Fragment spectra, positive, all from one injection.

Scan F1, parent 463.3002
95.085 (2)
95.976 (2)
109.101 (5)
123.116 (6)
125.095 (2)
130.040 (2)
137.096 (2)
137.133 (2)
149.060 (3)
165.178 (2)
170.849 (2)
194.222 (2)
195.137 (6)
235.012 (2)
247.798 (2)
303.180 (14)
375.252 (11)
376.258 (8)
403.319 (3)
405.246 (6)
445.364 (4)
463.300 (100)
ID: By mass alone: 137.133 C10H17+, 137.096 C9H13O+, 123.116 C9H15+, 109.101 C8H13+, 95.085 C7H11+. Observed at 16.0 min.

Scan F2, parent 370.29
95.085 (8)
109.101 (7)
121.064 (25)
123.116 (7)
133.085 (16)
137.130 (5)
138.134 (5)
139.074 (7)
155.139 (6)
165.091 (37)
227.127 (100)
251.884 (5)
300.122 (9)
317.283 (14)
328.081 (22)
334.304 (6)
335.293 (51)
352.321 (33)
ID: By mass alone: 123.116 C9H15+, 109.101 C8H13+, 95.085 C7H11+. Observed at 16.8 min.

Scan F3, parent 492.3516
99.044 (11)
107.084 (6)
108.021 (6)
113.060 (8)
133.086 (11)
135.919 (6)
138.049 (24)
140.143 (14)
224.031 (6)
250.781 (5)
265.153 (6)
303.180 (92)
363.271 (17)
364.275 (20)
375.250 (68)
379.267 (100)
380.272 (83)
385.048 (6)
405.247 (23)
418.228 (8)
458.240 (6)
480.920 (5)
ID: By mass alone: 140.143 C9H18N+, 133.086 C6H13O3+, 113.060 C6H9O2+, 99.044 C5H7O2+. Observed at 16.1 min.

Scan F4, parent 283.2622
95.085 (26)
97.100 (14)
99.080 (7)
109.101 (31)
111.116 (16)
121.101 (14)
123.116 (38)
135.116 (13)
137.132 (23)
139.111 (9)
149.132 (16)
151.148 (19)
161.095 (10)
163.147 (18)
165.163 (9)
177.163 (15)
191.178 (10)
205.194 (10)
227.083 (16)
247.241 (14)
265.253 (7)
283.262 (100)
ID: By mass alone: 165.163 C12H21+, 151.148 C11H19+, 137.132 C10H17+, 123.116 C9H15+, 111.116 C8H15+, 109.101 C8H13+, 97.100 C7H13+, 95.085 C7H11+. Observed at 15.3 min.

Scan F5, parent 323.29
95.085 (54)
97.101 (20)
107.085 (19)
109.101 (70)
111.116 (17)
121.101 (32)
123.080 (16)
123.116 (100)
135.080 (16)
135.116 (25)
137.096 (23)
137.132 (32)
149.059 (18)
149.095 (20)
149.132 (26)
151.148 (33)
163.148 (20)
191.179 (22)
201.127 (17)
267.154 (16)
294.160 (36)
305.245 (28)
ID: By mass alone: 123.116 C9H15+, 121.101 C9H13+, 111.116 C8H15+, 109.101 C8H13+, 107.085 C8H11+, 97.101 C7H13+, 95.085 C7H11+. Observed at 15.6 min.

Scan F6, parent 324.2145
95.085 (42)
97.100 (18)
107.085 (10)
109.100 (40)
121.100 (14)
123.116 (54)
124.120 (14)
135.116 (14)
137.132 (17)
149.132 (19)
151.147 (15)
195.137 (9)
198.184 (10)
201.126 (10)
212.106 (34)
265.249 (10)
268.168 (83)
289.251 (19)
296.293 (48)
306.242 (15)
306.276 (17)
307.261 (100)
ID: By mass alone: 151.147 C11H19+, 149.132 C11H17+, 137.132 C10H17+, 135.116 C10H15+, 123.116 C9H15+, 121.100 C9H13+, 109.100 C8H13+, 107.085 C8H11+, 97.100 C7H13+, 95.085 C7H11+. Observed at 14.1 min.

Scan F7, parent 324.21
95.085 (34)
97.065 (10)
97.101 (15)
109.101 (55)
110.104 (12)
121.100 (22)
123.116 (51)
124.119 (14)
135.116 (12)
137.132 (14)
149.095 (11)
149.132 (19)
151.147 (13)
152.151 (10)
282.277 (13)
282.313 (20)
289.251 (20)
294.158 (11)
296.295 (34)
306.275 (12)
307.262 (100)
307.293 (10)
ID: By mass alone: 151.147 C11H19+, 149.132 C11H17+, 137.132 C10H17+, 135.116 C10H15+, 123.116 C9H15+, 121.100 C9H13+, 109.101 C8H13+, 97.101 C7H13+, 95.085 C7H11+. Observed at 15.5 min.

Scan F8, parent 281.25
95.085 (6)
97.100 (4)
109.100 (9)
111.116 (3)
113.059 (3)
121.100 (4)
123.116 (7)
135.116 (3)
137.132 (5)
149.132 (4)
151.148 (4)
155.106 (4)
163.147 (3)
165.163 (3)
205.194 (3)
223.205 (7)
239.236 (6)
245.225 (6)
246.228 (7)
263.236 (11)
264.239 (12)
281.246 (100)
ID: Unassigned. Observed at 17.2 min.

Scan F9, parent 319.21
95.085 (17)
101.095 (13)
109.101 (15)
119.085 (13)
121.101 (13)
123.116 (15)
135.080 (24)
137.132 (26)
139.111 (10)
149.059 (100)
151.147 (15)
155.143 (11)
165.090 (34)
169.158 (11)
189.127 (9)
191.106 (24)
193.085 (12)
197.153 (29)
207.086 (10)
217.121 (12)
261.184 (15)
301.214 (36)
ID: By mass alone: 155.143 C10H19O+, 151.147 C11H19+, 137.132 C10H17+, 123.116 C9H15+, 121.101 C9H13+, 119.085 C9H11+, 109.101 C8H13+, 95.085 C7H11+. Observed at 15.1 min.

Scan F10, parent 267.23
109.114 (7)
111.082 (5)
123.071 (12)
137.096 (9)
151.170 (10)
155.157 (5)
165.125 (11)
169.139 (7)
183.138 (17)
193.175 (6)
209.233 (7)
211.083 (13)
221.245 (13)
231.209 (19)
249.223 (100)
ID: By mass alone: 137.096 C9H13O+. Observed at 15.5 min.

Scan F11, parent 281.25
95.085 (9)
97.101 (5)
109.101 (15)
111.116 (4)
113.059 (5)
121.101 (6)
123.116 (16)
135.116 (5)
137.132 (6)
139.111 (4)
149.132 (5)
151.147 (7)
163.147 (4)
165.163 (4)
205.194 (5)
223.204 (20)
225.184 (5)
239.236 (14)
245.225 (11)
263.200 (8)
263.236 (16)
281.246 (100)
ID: No confident match or formula. Observed at 14.8 min.

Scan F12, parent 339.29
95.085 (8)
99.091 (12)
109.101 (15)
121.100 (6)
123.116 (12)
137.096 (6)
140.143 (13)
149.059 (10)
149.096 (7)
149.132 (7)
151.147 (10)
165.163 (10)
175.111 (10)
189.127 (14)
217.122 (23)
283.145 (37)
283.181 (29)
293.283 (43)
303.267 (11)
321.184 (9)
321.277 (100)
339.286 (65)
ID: By mass alone: 165.163 C12H21+, 151.147 C11H19+, 149.132 C11H17+, 123.116 C9H15+, 121.100 C9H13+, 109.101 C8H13+, 99.091 C5H11N2+, 95.085 C7H11+. Observed at 17.0 min.

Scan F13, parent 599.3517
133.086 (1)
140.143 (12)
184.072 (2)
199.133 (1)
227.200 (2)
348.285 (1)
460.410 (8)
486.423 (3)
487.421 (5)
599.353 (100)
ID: By mass alone: 140.143 C9H18N+, 133.086 C6H13O3+. Observed at 16.1 min.

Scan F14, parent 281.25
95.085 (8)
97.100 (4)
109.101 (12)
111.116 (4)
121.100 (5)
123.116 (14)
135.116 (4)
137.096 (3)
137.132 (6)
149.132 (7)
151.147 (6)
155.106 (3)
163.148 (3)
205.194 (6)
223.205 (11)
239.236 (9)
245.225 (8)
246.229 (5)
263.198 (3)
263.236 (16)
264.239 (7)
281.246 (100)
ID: No annotation. Observed at 15.9 min.

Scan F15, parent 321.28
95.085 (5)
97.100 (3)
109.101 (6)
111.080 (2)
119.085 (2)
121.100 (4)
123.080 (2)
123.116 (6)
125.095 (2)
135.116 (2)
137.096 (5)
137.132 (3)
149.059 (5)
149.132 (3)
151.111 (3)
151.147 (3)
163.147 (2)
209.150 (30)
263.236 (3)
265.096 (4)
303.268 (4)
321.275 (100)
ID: By mass alone: 151.147 C11H19+, 149.132 C11H17+, 137.132 C10H17+, 135.116 C10H15+, 123.116 C9H15+, 121.100 C9H13+, 119.085 C9H11+, 109.101 C8H13+, 97.100 C7H13+, 95.085 C7H11+. Observed at 17.0 min.

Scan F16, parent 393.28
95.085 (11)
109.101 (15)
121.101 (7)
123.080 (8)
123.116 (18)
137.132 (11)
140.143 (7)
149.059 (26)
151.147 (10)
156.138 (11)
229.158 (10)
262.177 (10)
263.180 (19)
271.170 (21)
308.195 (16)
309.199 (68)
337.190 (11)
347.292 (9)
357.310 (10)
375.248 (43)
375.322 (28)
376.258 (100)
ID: By mass alone: 151.147 C11H19+, 140.143 C9H18N+, 137.132 C10H17+, 123.116 C9H15+, 121.101 C9H13+, 109.101 C8H13+, 95.085 C7H11+. Observed at 16.1 min.

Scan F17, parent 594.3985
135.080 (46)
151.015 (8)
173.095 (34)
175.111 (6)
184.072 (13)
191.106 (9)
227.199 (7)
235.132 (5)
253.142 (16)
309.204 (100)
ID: Not annotated. Observed at 15.5 min.

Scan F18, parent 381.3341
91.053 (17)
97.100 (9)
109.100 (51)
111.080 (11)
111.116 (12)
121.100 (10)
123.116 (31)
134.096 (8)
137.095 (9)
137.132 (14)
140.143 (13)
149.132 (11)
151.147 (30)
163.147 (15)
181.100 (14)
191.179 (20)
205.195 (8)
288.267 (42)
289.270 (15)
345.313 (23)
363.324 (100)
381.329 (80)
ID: By mass alone: 163.147 C12H19+, 151.147 C11H19+, 149.132 C11H17+, 140.143 C9H18N+, 137.132 C10H17+, 134.096 C9H12N+, 123.116 C9H15+, 121.100 C9H13+, 111.116 C8H15+, 109.100 C8H13+, 97.100 C7H13+, 91.053 C7H7+. Observed at 16.2 min.

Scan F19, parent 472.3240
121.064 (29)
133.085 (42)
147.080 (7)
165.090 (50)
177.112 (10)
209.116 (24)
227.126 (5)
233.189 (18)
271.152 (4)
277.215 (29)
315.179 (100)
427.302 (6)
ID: No annotation. Observed at 16.0 min.

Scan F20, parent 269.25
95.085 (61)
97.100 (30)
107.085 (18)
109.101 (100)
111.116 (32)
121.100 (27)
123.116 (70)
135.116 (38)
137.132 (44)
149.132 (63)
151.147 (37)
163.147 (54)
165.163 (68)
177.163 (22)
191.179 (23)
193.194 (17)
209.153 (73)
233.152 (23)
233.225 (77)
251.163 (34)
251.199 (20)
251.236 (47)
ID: No annotation. Observed at 15.7 min.

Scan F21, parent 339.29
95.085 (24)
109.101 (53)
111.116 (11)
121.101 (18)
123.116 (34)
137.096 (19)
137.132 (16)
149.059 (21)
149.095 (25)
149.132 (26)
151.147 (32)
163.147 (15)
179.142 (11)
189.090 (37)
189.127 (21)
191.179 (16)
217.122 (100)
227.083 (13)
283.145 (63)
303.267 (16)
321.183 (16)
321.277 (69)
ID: By mass alone: 163.147 C12H19+, 151.147 C11H19+, 149.132 C11H17+, 137.132 C10H17+, 123.116 C9H15+, 121.101 C9H13+, 111.116 C8H15+, 109.101 C8H13+, 95.085 C7H11+. Observed at 14.9 min.

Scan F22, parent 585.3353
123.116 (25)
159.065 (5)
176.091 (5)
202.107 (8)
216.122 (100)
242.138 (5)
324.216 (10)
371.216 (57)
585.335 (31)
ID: By mass alone: 123.116 C9H15+. Observed at 14.5 min.

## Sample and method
Species: Homo sapiens
Mass spectrometer: LTQ Orbitrap Velos
Preparation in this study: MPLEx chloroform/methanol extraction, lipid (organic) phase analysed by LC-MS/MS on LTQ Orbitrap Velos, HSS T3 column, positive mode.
Time: 0 h
Material: primary human microvascular endothelial cells
Method: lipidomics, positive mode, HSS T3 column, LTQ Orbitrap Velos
Extract: MPLEx chloroform phase (lipids)
Treatment: icMERS-CoV infection
Project: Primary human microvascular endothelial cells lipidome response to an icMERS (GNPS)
